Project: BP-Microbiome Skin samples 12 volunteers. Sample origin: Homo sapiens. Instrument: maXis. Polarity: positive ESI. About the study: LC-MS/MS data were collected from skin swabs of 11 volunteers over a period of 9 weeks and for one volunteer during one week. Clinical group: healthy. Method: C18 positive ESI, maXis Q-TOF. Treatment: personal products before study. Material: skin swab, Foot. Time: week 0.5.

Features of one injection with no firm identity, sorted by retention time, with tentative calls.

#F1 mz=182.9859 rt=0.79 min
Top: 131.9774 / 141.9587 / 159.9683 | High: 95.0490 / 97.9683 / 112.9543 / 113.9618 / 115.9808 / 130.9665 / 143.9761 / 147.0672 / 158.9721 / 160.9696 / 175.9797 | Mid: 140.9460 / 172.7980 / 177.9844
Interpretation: Reads as inorganic or metal-containing ion. Confidence 0.80.

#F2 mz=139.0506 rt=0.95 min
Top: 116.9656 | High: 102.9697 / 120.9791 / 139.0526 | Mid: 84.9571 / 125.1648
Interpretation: Ion formula probably C6H7N2O2+. A better scan would help confirm this. Much of the strong signal is not assigned to this ion.

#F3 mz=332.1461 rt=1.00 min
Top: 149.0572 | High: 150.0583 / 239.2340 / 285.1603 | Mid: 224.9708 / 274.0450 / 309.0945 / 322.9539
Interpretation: Ion formula probably C18H22NO5+. A better scan would help confirm this. Much of the strong signal is not assigned to this ion.

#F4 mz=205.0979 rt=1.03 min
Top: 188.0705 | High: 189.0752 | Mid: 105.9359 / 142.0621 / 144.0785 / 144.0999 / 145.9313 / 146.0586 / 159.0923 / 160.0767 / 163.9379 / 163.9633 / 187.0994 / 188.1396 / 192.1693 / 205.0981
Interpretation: Likely formula C11H12N2O2 ([M+H]+, ion C11H13N2O2+). Much of the strong signal is not assigned to this ion.

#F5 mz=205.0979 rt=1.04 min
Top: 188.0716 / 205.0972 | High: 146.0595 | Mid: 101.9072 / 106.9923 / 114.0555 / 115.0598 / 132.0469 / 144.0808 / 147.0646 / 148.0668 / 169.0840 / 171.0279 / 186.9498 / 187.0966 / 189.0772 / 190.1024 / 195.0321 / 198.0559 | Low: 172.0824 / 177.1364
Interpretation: Likely formula C11H12N2O2 ([M+H]+, ion C11H13N2O2+).

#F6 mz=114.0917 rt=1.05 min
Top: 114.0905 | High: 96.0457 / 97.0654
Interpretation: The ion is C6H12NO+. A better scan would help confirm this.

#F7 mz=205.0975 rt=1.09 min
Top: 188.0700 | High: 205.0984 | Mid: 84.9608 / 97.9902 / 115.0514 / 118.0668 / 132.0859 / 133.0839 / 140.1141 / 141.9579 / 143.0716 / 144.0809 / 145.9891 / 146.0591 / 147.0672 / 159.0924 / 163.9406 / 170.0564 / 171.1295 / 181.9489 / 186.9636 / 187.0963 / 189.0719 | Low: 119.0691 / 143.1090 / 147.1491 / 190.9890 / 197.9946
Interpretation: Likely formula C11H12N2O2 ([M+H]+, ion C11H13N2O2+). Confidence 0.90.
Possible structures for C11H12N2O2 [M+H]+ (probability): Tryptophan, NC(Cc1c[nH]c2ccccc12)C(=O)O, p=0.24 | 2-(1H-indol-3-ylmethylamino)acetic acid, O=C(O)CNCc1c[nH]c2ccccc12, p=0.04 | none of these, p=0.72
Peak assignments: 205.0984: C11H13N2O2+ (precursor) | 188.0700: C11H10NO2+ (NH3 lost) | 159.0924: C10H11N2+ (CH2O2 lost) | 146.0591: C9H8NO+ (C2H5NO lost) | 144.0809: C10H10N+ (CH3NO2 lost) | 115.0514: C4H7N2O2+ (C7H6 lost)

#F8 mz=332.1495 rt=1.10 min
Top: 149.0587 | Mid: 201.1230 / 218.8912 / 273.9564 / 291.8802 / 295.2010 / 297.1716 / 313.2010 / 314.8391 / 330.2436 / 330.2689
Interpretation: Ion formula probably C18H22NO5+.

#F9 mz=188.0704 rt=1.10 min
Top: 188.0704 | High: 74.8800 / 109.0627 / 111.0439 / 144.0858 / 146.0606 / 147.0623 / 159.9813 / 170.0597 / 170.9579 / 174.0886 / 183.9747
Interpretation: Ion formula probably C11H10NO2+. Much of the strong signal is not assigned to this ion.

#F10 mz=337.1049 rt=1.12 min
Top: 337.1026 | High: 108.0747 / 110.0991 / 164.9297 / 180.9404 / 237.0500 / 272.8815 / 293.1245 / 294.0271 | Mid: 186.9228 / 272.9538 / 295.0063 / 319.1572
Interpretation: Ion formula probably C18H18NaO5+. Another ion of the same compound would help confirm this. Much of the strong signal is not assigned to this ion.

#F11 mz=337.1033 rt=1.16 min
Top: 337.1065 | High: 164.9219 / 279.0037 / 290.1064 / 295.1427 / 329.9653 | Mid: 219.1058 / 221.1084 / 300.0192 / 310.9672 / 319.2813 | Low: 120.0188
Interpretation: Ion formula probably C18H18NaO5+. Another ion of the same compound would help confirm this. Much of the strong signal is not assigned to this ion.

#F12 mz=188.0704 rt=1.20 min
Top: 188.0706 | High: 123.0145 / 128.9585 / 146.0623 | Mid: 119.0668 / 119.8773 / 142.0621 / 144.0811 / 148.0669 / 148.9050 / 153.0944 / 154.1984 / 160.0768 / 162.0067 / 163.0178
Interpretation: Ion formula probably C11H10NO2+. Much of the strong signal is not assigned to this ion.

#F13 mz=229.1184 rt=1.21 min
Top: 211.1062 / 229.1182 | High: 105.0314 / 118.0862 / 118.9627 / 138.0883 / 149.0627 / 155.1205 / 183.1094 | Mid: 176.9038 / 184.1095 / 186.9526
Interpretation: The ion is C10H17N2O4+. A better scan would help confirm this.

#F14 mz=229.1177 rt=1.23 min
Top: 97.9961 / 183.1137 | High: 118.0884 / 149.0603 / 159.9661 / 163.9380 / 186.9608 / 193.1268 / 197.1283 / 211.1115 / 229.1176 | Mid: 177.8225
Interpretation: Likely formula C10H16N2O4 ([M+H]+, ion C10H17N2O4+).

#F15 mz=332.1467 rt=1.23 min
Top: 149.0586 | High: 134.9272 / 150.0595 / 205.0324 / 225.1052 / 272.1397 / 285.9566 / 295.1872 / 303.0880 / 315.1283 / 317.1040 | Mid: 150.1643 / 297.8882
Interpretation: Ion formula probably C18H22NO5+. A better scan would help confirm this. Much of the strong signal is not assigned to this ion.

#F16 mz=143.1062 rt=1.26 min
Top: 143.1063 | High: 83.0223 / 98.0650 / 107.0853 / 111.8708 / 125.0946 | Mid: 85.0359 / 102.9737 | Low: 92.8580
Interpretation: Ion formula probably C8H15O2+.

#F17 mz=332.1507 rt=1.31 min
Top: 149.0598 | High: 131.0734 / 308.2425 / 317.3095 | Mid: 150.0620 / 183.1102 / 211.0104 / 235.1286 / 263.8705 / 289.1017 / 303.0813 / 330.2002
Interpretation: Ion formula probably C18H22NO5+. A better scan would help confirm this. Much of the strong signal is not assigned to this ion.

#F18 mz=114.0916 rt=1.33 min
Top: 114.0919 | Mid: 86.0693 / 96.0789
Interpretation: The ion is C6H12NO+. A better scan would help confirm this.

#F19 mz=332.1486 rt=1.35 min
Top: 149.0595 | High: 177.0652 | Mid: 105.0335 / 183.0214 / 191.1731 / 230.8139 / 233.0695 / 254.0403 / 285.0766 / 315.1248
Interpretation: Ion formula probably C18H22NO5+. Confidence 0.59.
Possible structures for C18H18O5 [M+NH4]+ (probability): Diethylene glycol dibenzoate, O=C(OCCOCCOC(=O)c1ccccc1)c1ccccc1, p=0.30 | none of these, p=0.70
Peak assignments: 315.1248: C18H19O5+ (NH3 lost) | 149.0595: C9H9O2+ | 105.0335: C7H5O+
